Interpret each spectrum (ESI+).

{"spectrum_id": "F1", "precursor_mz": 399.3219, "MZ": [399.323, 397.277, 382.330, 381.319, 366.166, 353.014, 346.314, 326.210, 255.126, 187.072, 184.875, 176.109, 176.073, 175.931, 175.826, 175.182, 175.108, 172.876, 157.092, 130.068, 129.102, 112.080, 105.069], "rel_int": [98.4, 7.7, 6.2, 35.3, 9.9, 12.4, 14.6, 16.1, 9.9, 20.7, 8.7, 27.6, 20.4, 13.0, 7.7, 15.5, 100.0, 4.3, 12.1, 26.3, 31.0, 56.1, 13.3], "ion": ["precursor", "", "", "", "", "", "", "", "", "C7H11N2O4+", "", "", "", "", "", "C9H23N2O+", "C7H15N2O3+", "", "", "", "C6H13N2O+", "", "C8H9+"]}
-> Likely formula C22H42N2O4 ([M+H]+, ion C22H43N2O4+). A better scan would help confirm this. RT 6.0 min.
Structure candidates for C22H42N2O4 [M+H]+, most likely first: 0.14 CCCCCCCCCCCCCCC(=O)NC(CCCNC(C)=O)C(=O)O (in silico); 0.05 CCCCCCCCCCCCCCC(=O)NCCCC(NC(C)=O)C(=O)O (in silico); 0.81 not listed

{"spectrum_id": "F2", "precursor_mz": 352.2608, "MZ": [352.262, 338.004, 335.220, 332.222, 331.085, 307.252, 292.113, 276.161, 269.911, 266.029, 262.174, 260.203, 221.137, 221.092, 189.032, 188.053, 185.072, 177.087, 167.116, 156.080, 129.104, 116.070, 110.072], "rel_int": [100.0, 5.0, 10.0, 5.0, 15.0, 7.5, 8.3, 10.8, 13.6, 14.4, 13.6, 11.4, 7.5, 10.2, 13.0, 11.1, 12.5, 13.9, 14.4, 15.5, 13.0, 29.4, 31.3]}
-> By mass alone: 129.104 C6H13N2O+, 116.070 C5H10NO2+. RT 4.6 min.

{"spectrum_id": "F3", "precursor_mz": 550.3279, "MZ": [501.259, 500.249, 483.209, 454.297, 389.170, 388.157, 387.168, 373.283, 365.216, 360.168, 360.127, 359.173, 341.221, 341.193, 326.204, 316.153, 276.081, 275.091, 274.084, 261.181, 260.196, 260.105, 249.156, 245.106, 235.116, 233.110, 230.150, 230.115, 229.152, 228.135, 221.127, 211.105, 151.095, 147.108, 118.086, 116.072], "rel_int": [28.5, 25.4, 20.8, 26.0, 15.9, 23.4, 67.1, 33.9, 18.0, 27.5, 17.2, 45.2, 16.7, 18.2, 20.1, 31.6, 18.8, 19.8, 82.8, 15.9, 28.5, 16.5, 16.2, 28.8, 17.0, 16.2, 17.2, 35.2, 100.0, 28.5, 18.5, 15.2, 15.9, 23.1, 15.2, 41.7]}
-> By mass alone: 118.086 C5H12NO2+, 116.072 C5H10NO2+. RT 4.2 min.

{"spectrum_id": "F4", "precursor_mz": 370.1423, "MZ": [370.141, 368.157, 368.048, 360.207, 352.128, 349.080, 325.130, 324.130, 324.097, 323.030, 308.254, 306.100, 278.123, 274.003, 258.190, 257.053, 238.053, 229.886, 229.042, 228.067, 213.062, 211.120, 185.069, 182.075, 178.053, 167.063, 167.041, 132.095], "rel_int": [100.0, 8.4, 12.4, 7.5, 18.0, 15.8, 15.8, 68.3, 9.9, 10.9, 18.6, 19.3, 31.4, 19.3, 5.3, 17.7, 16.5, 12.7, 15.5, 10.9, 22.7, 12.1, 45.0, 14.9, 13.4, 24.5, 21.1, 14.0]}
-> Formula candidates: C16H24N3O5S+, score 0.21. Neutral losses: C8H13NO5 to 167.063. RT 4.6 min.

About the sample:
Sample origin: Staphylococcus epidermidis
Mass spectrometer: maXis
Preparation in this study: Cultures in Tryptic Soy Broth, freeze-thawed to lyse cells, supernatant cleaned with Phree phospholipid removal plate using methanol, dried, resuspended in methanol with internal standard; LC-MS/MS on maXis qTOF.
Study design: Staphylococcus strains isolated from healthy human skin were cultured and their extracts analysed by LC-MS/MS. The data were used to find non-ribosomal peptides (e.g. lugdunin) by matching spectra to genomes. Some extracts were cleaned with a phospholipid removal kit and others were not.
Sample: material: bacterial culture supernatant extract; medium: Tryptic Soy Broth; setting: healthy human skin isolate; extract: methanol
Study: Staphylococcus healthy skin isolates
MassIVE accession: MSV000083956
